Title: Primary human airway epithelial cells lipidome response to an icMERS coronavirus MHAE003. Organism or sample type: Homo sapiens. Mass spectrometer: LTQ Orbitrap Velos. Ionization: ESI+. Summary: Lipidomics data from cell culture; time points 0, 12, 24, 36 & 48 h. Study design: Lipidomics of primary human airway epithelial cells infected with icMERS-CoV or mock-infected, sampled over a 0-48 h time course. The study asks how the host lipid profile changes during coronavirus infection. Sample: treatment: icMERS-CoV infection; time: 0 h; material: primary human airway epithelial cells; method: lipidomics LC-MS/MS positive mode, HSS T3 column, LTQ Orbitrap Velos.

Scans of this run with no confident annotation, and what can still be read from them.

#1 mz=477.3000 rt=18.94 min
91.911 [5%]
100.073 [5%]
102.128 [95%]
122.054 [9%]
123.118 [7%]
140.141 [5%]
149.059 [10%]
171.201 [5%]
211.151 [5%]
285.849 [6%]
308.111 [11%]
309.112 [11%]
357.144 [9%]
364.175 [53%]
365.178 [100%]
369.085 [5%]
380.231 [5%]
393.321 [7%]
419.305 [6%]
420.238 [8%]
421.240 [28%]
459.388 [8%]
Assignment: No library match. No confident formula. Neutral losses: C4H8 to 421.240. Fragments with one fitting formula: 123.118 C9H15+, 102.128 C6H16N+.

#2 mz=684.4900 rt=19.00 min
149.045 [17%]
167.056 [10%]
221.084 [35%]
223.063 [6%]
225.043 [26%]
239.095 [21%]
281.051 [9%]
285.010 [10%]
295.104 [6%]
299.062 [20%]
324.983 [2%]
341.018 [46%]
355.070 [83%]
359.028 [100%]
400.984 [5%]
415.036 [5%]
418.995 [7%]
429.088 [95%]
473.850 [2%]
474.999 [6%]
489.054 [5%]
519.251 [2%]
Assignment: Reads as siloxane background ion.

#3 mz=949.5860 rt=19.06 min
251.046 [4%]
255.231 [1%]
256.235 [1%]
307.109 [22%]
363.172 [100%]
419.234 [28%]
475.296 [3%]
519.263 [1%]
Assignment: Best ion formula, uncertain: C56H87O8P2+.
Structure candidates for C28H43O4P [2M+H]+, most likely first: bis(2,4-ditert-butylphenyl) hydrogen phosphate, CC(C)(C)c1ccc(OP(=O)(O)Oc2ccc(C(C)(C)C)cc2C(C)(C)C)c(C(C)(C)C)c1: 0.30 | something else: 0.70

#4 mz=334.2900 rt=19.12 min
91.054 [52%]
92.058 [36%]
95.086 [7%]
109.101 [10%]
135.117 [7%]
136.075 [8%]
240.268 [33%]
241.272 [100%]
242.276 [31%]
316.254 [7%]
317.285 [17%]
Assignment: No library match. No confident formula. Fragments with one fitting formula: 109.101 C8H13+, 95.086 C7H11+, 91.054 C7H7+.

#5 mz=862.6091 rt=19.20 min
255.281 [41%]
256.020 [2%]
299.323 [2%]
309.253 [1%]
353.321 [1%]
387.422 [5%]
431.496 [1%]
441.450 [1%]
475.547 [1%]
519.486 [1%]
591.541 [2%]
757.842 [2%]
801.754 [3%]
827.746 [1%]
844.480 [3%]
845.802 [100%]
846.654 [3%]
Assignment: Best ion formula, uncertain: C42H88NO16+. This scan alone may not settle the call. Some main peaks are unassigned, so the spectrum may be mixed.

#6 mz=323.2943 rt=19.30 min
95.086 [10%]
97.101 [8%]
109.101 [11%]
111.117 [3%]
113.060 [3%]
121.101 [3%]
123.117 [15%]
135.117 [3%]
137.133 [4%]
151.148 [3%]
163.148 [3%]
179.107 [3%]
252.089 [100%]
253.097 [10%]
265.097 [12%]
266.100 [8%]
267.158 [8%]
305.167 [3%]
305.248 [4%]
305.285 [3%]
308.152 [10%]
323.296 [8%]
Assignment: The ion is C21H39O2+. This scan alone may not settle the call.

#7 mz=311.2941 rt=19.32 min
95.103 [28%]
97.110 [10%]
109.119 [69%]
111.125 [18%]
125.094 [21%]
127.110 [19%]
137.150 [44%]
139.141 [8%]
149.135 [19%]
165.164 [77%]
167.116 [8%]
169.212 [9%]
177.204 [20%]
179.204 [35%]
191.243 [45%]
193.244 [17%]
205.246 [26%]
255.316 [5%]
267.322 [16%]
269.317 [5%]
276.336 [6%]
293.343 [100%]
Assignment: Best ion formula, uncertain: C20H39O2+. Some main peaks are unassigned, so the spectrum may be mixed.

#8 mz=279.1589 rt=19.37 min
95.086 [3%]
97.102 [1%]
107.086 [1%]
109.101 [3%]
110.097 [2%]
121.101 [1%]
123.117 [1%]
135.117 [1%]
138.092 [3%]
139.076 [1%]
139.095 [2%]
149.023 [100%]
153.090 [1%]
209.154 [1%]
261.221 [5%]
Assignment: Tentatively Dibutyl phthalate, CCCCOC(=O)c1ccccc1C(=O)OCCCC or a related isomer (C16H22O4, [M+H]+). Likely class: Benzene and substituted derivatives.
Structure candidates for C16H22O4 [M+H]+, most likely first: Dibutyl phthalate, CCCCOC(=O)c1ccccc1C(=O)OCCCC: 0.51 | Diisobutyl phthalate, CC(C)COC(=O)c1ccccc1C(=O)OCC(C)C: 0.07 | MEHP, CCCCC(CC)COC(=O)c1ccccc1C(=O)O: 0.05 | something else: 0.37
Peaks: 149.023 C8H5O3+

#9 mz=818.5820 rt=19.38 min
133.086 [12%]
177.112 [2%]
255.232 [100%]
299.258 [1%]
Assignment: [M+NH4]+ of C40H80O15; probably CCCCCCCCCCCCCC(=O)OCCOCCOCCOCCOCCOCCOCCOCCOCCOCCOCCOCCOCCO or a near isomer.
Structure candidates for C40H80O15 [M+NH4]+, most likely first: CCCCCCCCCCCCCC(=O)OCCOCCOCCOCCOCCOCCOCCOCCOCCOCCOCCOCCOCCO: 0.77 | something else: 0.23
Peaks: 133.086 C6H13O3+ | 255.232 C16H31O2+

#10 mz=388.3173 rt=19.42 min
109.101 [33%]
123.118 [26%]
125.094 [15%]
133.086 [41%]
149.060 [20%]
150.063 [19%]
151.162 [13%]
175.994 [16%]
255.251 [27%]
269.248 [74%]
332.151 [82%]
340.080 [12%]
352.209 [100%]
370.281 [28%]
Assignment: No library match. No confident formula. Fragments with one fitting formula: 123.118 C9H15+, 109.101 C8H13+.

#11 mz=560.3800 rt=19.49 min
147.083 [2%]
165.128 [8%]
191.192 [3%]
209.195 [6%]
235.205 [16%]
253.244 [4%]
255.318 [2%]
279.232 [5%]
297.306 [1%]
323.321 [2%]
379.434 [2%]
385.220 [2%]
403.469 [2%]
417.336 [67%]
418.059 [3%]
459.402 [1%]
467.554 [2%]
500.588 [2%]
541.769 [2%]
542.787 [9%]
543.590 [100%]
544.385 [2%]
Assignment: Best ion formula, uncertain: C29H54NO9+. This scan alone may not settle the call. Some main peaks are unassigned, so the spectrum may be mixed.

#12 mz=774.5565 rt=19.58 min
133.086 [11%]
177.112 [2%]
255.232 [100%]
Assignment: Tentatively CCCCCCCCCCCCCC(=O)OCCOCCOCCOCCOCCOCCOCCOCCOCCOCCOCCOCCO or a related isomer (C38H76O14, [M+NH4]+).
Structure candidates for C38H76O14 [M+NH4]+, most likely first: CCCCCCCCCCCCCC(=O)OCCOCCOCCOCCOCCOCCOCCOCCOCCOCCOCCOCCO: 0.51 | something else: 0.49
Peaks: 133.086 C6H13O3+ | 255.232 C16H31O2+

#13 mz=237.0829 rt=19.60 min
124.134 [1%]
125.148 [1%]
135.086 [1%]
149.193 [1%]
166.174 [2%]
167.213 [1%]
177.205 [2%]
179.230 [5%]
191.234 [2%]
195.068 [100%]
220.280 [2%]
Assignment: Likely calcium adduct ion: CaC8H21O3S+. This scan alone may not settle the call.

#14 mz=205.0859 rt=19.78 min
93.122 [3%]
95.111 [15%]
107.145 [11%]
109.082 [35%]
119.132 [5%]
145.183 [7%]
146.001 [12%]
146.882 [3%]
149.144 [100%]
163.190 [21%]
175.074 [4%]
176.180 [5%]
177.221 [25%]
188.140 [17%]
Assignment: The ion is C12H13O3+. This scan alone may not settle the call. Some main peaks are unassigned, so the spectrum may be mixed.

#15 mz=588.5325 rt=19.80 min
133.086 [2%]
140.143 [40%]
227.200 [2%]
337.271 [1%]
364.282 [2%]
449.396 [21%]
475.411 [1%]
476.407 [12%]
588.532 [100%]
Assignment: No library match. Formula candidates: C38H70NO3+ (score 0.67, explains 95%). If right, neutral C38H69NO3, [M+H]+. Under C38H70NO3+: peaks explained: 476.407 C30H54NO3+, 449.396 C29H53O3+, 364.282 C22H38NO3+, 227.200 C14H27O2+, 140.143 C9H18N+.

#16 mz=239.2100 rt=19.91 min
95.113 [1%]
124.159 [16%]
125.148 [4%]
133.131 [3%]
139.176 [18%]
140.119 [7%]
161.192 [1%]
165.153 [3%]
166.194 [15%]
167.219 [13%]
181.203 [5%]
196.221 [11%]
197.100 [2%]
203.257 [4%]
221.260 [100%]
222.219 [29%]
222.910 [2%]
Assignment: The ion is C14H27N2O+. This scan alone may not settle the call. Some main peaks are unassigned, so the spectrum may be mixed.

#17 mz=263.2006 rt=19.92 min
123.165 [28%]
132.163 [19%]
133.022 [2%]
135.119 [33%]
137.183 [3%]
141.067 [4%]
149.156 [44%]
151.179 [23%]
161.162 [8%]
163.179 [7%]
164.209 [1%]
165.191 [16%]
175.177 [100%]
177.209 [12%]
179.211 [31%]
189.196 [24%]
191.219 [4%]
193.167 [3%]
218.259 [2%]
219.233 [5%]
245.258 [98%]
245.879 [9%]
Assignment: The ion is C17H27O2+. This scan alone may not settle the call. Some main peaks are unassigned, so the spectrum may be mixed.

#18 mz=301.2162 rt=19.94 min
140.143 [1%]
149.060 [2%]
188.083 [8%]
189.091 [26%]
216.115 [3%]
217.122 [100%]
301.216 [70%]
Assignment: Likely formula C20H28O2 ([M+H]+, ion C20H29O2+).
Peaks: 189.091 C12H13O2+ | 217.122 C14H17O2+ | 301.216 precursor

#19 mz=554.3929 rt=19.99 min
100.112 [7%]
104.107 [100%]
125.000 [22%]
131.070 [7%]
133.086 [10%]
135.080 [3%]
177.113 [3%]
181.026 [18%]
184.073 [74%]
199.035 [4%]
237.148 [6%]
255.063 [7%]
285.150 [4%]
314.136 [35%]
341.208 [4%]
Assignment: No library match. No confident formula. Fragments with one fitting formula: 104.107 C5H14NO+, 100.112 C6H14N+.

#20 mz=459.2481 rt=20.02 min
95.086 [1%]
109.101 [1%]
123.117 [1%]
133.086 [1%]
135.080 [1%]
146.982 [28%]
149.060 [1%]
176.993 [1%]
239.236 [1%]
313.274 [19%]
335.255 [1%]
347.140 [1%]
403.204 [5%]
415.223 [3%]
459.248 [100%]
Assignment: Tentatively C=COP(=O)(O)OCC(O)COC(=O)CCCCCCCCCCCCCCC or a related isomer (C21H41O7P, [M+Na]+). Likely class: Glycerophospholipids.
Structure candidates for C21H41O7P [M+Na]+, most likely first: C=COP(=O)(O)OCC(O)COC(=O)CCCCCCCCCCCCCCC: 0.25 | CCCCCCCCCCCCCCCC(=O)OCC(O)COP1(=O)OCCO1 (in silico): 0.10 | something else: 0.65
Peaks: 146.982 C2H5NaO4P+ | 313.274 C19H37O3+ | 459.248 precursor

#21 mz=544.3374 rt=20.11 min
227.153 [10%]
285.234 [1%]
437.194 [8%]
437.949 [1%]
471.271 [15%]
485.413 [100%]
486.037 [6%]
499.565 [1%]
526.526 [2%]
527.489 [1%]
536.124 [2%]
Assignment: The ion is C26H52NNaO7P+. This scan alone may not settle the call. Some main peaks are unassigned, so the spectrum may be mixed.

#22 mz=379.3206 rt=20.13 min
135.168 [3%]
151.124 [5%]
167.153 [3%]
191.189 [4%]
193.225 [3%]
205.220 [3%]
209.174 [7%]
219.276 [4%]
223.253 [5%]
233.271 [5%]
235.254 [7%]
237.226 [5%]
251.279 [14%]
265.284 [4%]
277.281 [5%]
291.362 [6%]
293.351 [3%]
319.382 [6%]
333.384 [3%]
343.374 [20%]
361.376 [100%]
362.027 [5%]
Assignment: The ion is C24H43O3+. This scan alone may not settle the call. Some main peaks are unassigned, so the spectrum may be mixed.
